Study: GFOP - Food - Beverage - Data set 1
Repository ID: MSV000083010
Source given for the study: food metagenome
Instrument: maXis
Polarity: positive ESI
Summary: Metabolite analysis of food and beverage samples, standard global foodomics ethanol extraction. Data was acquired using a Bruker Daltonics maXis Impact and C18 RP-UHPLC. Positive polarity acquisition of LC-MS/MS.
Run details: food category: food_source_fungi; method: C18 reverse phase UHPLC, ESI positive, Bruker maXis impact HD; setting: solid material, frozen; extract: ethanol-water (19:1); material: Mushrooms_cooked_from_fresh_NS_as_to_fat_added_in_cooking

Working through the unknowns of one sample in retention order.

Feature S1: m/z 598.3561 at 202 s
Mz:428.2512; intensity:10000
Mz:218.1139; intensity:7734
Mz:183.1493; intensity:6333; assignment:C10H19N2O+
Mz:211.1439; intensity:5264; assignment:C11H19N2O2+
Mz:339.2032; intensity:4971; assignment:C16H27N4O4+
Mz:201.0870; intensity:4375; assignment:C8H13N2O4+
Mz:200.1035; intensity:4031; assignment:C8H14N3O3+
Mz:136.0757; intensity:3145; assignment:C8H10NO+
Mz:429.2523; intensity:2627
Mz:268.1671; intensity:1748
Mz:159.0874; intensity:1395; assignment:C5H11N4O2+
Mz:331.1992; intensity:1236
Mz:244.1084; intensity:1142; assignment:C13H14N3O2+
Mz:340.2047; intensity:1118
Mz:143.1179; intensity:1104; assignment:C7H15N2O+
Mz:410.2404; intensity:1029; assignment:C19H32N5O5+
Mz:242.1523; intensity:982
Mz:411.2216; intensity:935
What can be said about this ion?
Ion C27H48N7O8+, likely [M+H]+ of C27H47N7O8; structure open. Likely class: Polypeptides. (p = 0.76).
Ranked candidates for C27H47N7O8 [M+H]+: CCC(C)C(NC(=O)C1CCCN1C(=O)C(NC(=O)C(C)N)C(C)C)C(=O)NC(C)C(=O)NC(CCC(N)=O)C(=O)O (0.21); CC(C)CC(N)C(=O)NCC(=O)N1CCCC1C(=O)NC(CC(C)C)C(=O)NC(CCC(N)=O)C(=O)NC(C)C(=O)O (in silico) (0.11); other (0.68)

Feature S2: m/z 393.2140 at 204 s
Mz:143.1178; intensity:10000; assignment:C7H15N2O+
Mz:166.0863; intensity:5752; assignment:C9H12NO2+
Mz:120.0817; intensity:4683
Mz:136.0744; intensity:4021; assignment:C6H8N4+•
Mz:177.1029; intensity:2013; assignment:C10H13N2O+
Mz:223.1083; intensity:1932; assignment:C11H15N2O3+
Mz:171.1124; intensity:1777; assignment:C8H15N2O2+
Mz:72.0819; intensity:1702
Mz:201.1232; intensity:1521; assignment:C9H17N2O3+
Mz:192.1008; intensity:1511
Mz:229.1542; intensity:1476; assignment:C11H21N2O3+
Mz:129.1037; intensity:1119
Mz:167.0880; intensity:1019
Mz:132.0999; intensity:914
Mz:332.1613; intensity:873
Mz:393.2128; intensity:748; assignment:precursor
Mz:144.1202; intensity:638
Mz:237.1237; intensity:492; assignment:C12H17N2O3+
Best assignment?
Ion C19H29N4O5+, likely [M+H]+ of C19H28N4O5; structure open. Likely class: Polypeptides. (p = 0.89)

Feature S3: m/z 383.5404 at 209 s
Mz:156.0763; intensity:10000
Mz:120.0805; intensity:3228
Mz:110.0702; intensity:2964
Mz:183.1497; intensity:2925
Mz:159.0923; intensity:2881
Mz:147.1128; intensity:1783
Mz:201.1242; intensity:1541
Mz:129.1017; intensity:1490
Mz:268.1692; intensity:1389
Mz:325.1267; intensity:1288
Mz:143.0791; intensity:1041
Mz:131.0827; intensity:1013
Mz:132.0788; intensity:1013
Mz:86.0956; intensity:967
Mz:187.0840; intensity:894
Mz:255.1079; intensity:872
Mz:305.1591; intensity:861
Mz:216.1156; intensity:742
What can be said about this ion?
Low-mass fragments fit 156.0763 C6H10N3O2+, 147.1128 C6H15N2O2+, 120.0805 C8H10N+. Often a marker: 120.0805 (phenylalanine immonium); isomers are possible. Formula: undetermined. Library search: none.

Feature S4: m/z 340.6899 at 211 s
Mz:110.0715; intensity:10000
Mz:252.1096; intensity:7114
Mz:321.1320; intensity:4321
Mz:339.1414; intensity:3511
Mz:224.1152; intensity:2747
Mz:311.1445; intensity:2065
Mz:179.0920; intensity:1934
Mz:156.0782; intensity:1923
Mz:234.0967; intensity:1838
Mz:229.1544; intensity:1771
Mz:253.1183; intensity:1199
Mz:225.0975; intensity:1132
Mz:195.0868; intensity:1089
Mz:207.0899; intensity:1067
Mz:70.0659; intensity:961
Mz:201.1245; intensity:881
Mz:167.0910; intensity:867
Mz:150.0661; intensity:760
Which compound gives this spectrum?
Low-mass fragments fit 110.0715 C5H8N3+. Often a marker: 110.0715 (histidine immonium); isomers are possible. Formula: undetermined. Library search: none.

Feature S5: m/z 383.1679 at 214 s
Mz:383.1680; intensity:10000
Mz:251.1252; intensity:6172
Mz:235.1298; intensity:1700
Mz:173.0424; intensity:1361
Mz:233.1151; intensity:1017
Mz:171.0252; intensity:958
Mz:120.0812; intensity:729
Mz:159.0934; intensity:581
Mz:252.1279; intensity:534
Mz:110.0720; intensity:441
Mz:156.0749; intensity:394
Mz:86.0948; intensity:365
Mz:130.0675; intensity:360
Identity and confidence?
Precursor loses C5H8O4 to 251.1252. Low-mass fragments fit 120.0812 C8H10N+. Formula: undetermined. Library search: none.

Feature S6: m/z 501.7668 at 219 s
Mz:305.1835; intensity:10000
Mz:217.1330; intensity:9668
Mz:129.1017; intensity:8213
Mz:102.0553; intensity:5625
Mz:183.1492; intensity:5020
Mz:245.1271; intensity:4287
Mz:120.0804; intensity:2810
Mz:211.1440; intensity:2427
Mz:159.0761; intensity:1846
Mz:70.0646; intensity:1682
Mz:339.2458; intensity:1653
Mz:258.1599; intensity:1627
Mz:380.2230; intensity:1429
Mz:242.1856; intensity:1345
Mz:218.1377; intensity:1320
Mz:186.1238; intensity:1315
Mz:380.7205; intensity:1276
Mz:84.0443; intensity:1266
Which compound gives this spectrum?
Low-mass fragments fit 159.0761 C6H11N2O3+, 129.1017 C6H13N2O+, 120.0804 C8H10N+, 102.0553 C4H8NO2+, 84.0443 C4H6NO+, 70.0646 C4H8N+. Often a marker: 120.0804 (phenylalanine immonium), 70.0646 (proline immonium); isomers are possible. Formula: undetermined. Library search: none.

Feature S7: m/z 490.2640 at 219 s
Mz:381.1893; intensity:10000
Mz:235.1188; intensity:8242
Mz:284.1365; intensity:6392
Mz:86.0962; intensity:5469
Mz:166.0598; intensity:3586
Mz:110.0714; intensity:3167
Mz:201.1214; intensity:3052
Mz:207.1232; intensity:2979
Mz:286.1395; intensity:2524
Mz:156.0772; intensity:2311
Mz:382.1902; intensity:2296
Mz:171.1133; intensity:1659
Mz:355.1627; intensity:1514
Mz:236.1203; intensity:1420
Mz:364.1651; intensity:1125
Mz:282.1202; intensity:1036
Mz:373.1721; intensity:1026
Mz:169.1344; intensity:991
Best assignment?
Low-mass fragments fit 110.0714 C5H8N3+, 86.0962 C5H12N+. Often a marker: 110.0714 (histidine immonium), 86.0962 (leucine or isoleucine immonium); isomers are possible. Formula: undetermined. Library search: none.

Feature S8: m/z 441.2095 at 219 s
Mz:441.2100; intensity:10000; assignment:precursor
Mz:309.1669; intensity:1539; assignment:C15H26NaO5+
Mz:291.1560; intensity:319; assignment:C15H24NaO4+
Mz:136.0765; intensity:291
Mz:138.9698; intensity:291
Mz:92.9802; intensity:226
Mz:120.0784; intensity:226
Mz:310.1686; intensity:205
Mz:129.1001; intensity:174
Mz:86.0995; intensity:122
Mz:140.0691; intensity:116
Identity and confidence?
Best ion formula, uncertain: C20H34NaO9+. (p = 0.66)

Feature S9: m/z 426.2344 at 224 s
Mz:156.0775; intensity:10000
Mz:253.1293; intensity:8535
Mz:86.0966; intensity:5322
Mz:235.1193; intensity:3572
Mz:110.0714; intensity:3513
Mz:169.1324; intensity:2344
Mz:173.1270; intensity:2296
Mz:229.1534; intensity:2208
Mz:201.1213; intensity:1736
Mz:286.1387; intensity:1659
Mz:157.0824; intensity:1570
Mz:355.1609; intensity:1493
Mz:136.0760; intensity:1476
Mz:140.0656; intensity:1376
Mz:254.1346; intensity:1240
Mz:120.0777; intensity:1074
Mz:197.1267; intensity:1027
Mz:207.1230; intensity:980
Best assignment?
Low-mass fragments fit 136.0760 C8H10NO+, 110.0714 C5H8N3+, 86.0966 C5H12N+. Often a marker: 110.0714 (histidine immonium), 86.0966 (leucine or isoleucine immonium); isomers are possible. Formula: undetermined. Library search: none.

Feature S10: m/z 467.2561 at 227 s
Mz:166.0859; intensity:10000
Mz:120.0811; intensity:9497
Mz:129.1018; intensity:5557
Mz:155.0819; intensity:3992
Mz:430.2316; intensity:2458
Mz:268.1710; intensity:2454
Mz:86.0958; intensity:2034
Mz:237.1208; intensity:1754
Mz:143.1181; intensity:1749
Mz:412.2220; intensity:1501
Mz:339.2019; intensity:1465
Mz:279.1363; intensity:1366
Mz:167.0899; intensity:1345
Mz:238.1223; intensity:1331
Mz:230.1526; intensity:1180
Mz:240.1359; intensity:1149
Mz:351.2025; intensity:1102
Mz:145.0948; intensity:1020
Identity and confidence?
Low-mass fragments fit 155.0819 C7H11N2O2+, 143.1181 C7H15N2O+, 129.1018 C6H13N2O+, 120.0811 C8H10N+, 86.0958 C5H12N+. Often a marker: 120.0811 (phenylalanine immonium), 86.0958 (leucine or isoleucine immonium); isomers are possible. Formula: undetermined. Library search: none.

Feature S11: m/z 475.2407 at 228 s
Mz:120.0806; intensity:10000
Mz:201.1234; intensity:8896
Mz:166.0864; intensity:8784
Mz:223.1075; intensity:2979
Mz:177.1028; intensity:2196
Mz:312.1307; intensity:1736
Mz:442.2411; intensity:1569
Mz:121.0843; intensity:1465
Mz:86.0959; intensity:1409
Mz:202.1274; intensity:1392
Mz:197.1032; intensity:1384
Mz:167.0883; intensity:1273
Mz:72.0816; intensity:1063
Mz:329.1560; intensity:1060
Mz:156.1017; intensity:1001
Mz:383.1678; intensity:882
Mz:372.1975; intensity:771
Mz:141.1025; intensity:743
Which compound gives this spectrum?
Low-mass fragments fit 166.0864 C9H12NO2+, 156.1017 C8H14NO2+, 141.1025 C7H13N2O+, 120.0806 C8H10N+, 86.0959 C5H12N+. Often a marker: 120.0806 (phenylalanine immonium); isomers are possible. Formula: undetermined. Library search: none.

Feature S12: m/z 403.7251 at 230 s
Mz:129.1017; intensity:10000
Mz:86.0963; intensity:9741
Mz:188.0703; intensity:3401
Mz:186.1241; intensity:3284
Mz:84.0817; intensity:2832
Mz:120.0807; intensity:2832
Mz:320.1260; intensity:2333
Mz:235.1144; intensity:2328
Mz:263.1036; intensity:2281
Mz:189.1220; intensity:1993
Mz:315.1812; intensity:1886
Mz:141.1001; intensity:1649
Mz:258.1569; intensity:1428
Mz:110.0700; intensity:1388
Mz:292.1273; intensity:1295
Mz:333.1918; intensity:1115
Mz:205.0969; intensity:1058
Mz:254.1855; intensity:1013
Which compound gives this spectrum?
Low-mass fragments fit 129.1017 C6H13N2O+, 120.0807 C8H10N+, 86.0963 C5H12N+. Often a marker: 120.0807 (phenylalanine immonium), 86.0963 (leucine or isoleucine immonium); isomers are possible. Formula: undetermined. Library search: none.

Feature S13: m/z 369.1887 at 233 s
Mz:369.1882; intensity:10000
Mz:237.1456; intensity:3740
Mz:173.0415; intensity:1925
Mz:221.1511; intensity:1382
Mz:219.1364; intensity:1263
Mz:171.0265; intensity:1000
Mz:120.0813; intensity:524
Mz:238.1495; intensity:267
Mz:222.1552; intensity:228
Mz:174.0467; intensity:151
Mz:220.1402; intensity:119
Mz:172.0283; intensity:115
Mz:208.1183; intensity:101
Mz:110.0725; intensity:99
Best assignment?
Precursor loses C5H8O4 to 237.1456. Ranked ion formulas (unconfirmed): C17H30NaO7+ (65% of fragment height). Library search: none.

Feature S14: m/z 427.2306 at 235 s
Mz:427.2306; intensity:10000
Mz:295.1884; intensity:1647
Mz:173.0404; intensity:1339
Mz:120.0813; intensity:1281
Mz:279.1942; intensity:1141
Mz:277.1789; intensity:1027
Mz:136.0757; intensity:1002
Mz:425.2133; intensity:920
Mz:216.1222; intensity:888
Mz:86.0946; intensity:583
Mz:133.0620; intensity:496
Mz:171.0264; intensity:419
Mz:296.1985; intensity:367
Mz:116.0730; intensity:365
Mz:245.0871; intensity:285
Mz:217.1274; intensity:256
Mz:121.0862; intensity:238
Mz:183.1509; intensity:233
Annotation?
Precursor loses C5H8O4 to 295.1884. Low-mass fragments fit 136.0757 C8H10NO+. Often a marker: 136.0757 (tyrosine immonium); isomers are possible. Formula: undetermined. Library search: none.

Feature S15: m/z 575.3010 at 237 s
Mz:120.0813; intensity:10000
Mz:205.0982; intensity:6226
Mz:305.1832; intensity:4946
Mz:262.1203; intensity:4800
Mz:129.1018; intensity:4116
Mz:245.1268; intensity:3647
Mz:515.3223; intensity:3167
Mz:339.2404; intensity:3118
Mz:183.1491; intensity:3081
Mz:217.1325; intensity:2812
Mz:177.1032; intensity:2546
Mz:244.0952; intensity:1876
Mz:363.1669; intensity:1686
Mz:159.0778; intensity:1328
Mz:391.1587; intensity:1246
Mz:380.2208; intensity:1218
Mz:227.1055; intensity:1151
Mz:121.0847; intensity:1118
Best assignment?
Low-mass fragments fit 129.1018 C6H13N2O+. Formula: undetermined. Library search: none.

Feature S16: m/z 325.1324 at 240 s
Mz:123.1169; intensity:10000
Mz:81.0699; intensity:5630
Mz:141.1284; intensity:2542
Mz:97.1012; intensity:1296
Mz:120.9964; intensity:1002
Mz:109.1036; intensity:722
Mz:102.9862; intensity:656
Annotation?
Best ion formula, uncertain: C12H22NO9+. The selected precursor is its M+1 isotope peak. (p = 0.68)

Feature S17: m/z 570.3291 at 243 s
Mz:360.1909; intensity:10000; assignment:C19H26N3O4+
Mz:457.2457; intensity:7490
Mz:295.1872; intensity:4932; assignment:C12H27N2O6+
Mz:263.1397; intensity:4924; assignment:C14H19N2O3+
Mz:183.1489; intensity:2334; assignment:C10H19N2O+
Mz:211.1436; intensity:2329; assignment:C11H19N2O2+
Mz:361.1940; intensity:2307
Mz:458.2465; intensity:1935
Mz:126.0550; intensity:1913; assignment:C6H8NO2+
Mz:570.3252; intensity:1744; assignment:precursor
Mz:195.1140; intensity:1367
Mz:296.1906; intensity:1290
Mz:70.0651; intensity:988; assignment:C4H8N+
Mz:264.1405; intensity:829
Mz:167.1194; intensity:762
Mz:98.0594; intensity:610; assignment:C5H8NO+
Mz:86.0959; intensity:533; assignment:C5H12N+
Mz:201.1208; intensity:469
What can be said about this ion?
Ion C30H44N5O6+, likely [M+H]+ of C30H43N5O6; structure open. Likely class: Polypeptides. (p = 0.85).
Ranked candidates for C30H43N5O6 [M+H]+: CC(C)CC(N)C(=O)N1CCCC1C(=O)N1CCCC1C(=O)N1CCCC1C(=O)NC(Cc1ccccc1)C(=O)O (0.30); CCC(C)C(N)C(=O)N1CCCC1C(=O)N1CCCC1C(=O)N1CCCC1C(=O)NC(Cc1ccccc1)C(=O)O (in silico) (0.07); other (0.63)

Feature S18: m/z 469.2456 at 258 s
Mz:177.1021; intensity:10000; assignment:C10H13N2O+
Mz:120.0803; intensity:6689; assignment:C8H10N+
Mz:205.0968; intensity:3545; assignment:C11H13N2O2+
Mz:178.1050; intensity:1364
Mz:166.0863; intensity:1216; assignment:C9H12NO2+
Mz:265.1557; intensity:1203
Mz:121.0832; intensity:751
Mz:219.1500; intensity:559
Mz:72.0796; intensity:493
Mz:206.0960; intensity:332
Mz:247.1452; intensity:327
Mz:167.0917; intensity:322
Mz:129.1024; intensity:284
Mz:201.1279; intensity:273
Mz:266.1591; intensity:237
Mz:467.2311; intensity:207
What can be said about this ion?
Ion C25H33N4O5+, likely [M+H]+ of C25H32N4O5; structure open. Likely class: Polypeptides. (p = 0.89).
Ranked candidates for C25H32N4O5 [M+H]+: CC(C)C(N)C(=O)NCC(=O)NC(Cc1ccccc1)C(=O)NC(Cc1ccccc1)C(=O)O (0.45); CCCC(N)C(=O)NCC(=O)NC(Cc1ccccc1)C(=O)NC(Cc1ccccc1)C(=O)O (0.09); other (0.46)

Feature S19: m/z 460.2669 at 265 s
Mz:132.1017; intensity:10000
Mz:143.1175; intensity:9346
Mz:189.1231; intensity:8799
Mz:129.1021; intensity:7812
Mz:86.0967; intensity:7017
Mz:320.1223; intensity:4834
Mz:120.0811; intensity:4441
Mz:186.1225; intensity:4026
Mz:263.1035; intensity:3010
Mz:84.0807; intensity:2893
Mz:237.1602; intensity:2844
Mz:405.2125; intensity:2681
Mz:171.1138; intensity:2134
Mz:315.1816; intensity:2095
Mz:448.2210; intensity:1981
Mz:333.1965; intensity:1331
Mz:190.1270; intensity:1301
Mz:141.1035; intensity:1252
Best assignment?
Low-mass fragments fit 143.1175 C7H15N2O+, 132.1017 C6H14NO2+, 129.1021 C6H13N2O+, 120.0811 C8H10N+, 86.0967 C5H12N+, 84.0807 C5H10N+. Often a marker: 120.0811 (phenylalanine immonium), 86.0967 (leucine or isoleucine immonium), 84.0807 (lysine or pipecolate immonium); isomers are possible. Formula: undetermined. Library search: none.

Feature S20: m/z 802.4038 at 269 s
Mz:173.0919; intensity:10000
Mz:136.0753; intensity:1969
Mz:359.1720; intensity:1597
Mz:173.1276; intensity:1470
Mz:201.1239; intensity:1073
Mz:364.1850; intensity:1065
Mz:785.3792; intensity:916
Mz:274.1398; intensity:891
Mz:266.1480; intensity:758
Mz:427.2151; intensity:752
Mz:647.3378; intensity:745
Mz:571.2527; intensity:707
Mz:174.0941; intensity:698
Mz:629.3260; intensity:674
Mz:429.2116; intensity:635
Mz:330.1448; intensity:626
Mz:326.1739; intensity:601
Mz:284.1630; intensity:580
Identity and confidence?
Low-mass fragments fit 173.0919 C7H13N2O3+, 136.0753 C8H10NO+. Often a marker: 136.0753 (tyrosine immonium); isomers are possible. Formula: undetermined. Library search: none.

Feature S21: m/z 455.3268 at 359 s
Mz:455.3268; intensity:10000; assignment:precursor
Mz:409.3205; intensity:3103; assignment:C27H41N2O+ loss of CH2O2
Mz:410.3252; intensity:1161
Mz:173.1096; intensity:420
Mz:311.2100; intensity:385
What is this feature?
Ion C28H43N2O3+, likely [M+H]+ of C28H42N2O3; structure open. (p = 0.73).
Ranked candidates for C28H42N2O3 [M+H]+: 2-[5-(4-hexadecylphenyl)pyrazin-2-yl]oxyacetic acid, CCCCCCCCCCCCCCCCc1ccc(-c2cnc(OCC(=O)O)cn2)cc1 (0.10); other (0.90)

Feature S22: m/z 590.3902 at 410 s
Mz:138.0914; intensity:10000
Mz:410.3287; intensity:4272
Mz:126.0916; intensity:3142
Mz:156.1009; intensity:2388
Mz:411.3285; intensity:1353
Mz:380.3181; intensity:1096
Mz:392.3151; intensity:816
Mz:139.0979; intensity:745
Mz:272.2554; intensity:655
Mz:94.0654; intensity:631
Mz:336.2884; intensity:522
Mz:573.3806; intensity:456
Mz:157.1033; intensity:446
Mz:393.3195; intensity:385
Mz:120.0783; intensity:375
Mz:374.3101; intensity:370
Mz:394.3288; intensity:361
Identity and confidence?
Low-mass fragments fit 139.0979 C6H11N4+, 138.0914 C8H12NO+, 126.0916 C7H12NO+, 94.0654 C6H8N+. Formula: undetermined. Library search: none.

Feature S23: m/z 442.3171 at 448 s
Mz:186.0758; intensity:10000; assignment:C8H12NO4+
Mz:158.0822; intensity:5103
Mz:396.3091; intensity:1865; assignment:C23H42NO4+ loss of CH2O2
Mz:142.0508; intensity:1411
Mz:414.3180; intensity:1300
Mz:140.0703; intensity:1245; assignment:C7H10NO2+
Mz:188.0890; intensity:1221
Mz:442.3177; intensity:1215; assignment:precursor
Mz:424.3127; intensity:1055
Mz:142.0866; intensity:1043; assignment:C7H12NO2+
Mz:159.0831; intensity:994
Mz:184.0609; intensity:969; assignment:C8H10NO4+
Mz:168.0632; intensity:804
Mz:156.0630; intensity:786
Mz:415.3251; intensity:638
Mz:378.2946; intensity:626
Mz:128.0699; intensity:607; assignment:C6H10NO2+
Mz:114.0546; intensity:577; assignment:C5H8NO2+
What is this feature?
Best ion formula, uncertain: C24H44NO6+. (p = 0.78)

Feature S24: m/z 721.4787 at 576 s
Mz:595.4711; intensity:10000
Mz:148.9990; intensity:4563; assignment:C4H6O4P+
Mz:596.4819; intensity:4250
Mz:599.5095; intensity:3601
Mz:597.4844; intensity:2773
Mz:183.0432; intensity:2617; assignment:C12H7O2+
Mz:575.5060; intensity:2192
Mz:718.8249; intensity:2103
Mz:721.4786; intensity:1812; assignment:precursor
Mz:577.5248; intensity:1722
Best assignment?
Ion C41H70O8P+, likely [M+H]+ of C41H69O8P; structure open. (p = 0.79).
Ranked candidates for C41H69O8P [M+H]+: CCC=CCC=CCC=CCCCCCCCC(=O)OCC(COP(=O)(O)OCC)OC(=O)CCCCCCCC=CCC=CCC=CCC (0.17); other (0.83)

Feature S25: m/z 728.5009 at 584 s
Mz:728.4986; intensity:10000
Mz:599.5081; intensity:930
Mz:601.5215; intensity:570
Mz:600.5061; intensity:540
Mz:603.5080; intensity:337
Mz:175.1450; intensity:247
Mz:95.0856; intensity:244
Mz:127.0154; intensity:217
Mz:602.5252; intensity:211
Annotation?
Best ion formula, uncertain: C40H73NO8P+. The selected precursor is its M+2 isotope peak.

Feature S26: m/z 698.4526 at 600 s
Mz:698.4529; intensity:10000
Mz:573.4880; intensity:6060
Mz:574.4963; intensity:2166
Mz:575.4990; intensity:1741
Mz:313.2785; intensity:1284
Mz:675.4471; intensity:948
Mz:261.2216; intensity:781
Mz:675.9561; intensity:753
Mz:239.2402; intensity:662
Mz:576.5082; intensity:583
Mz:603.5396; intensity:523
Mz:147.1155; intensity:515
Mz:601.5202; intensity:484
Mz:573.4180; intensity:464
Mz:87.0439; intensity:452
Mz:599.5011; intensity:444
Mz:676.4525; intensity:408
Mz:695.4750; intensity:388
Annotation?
Low-mass fragments fit 87.0439 C4H7O2+. Formula: undetermined. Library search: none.
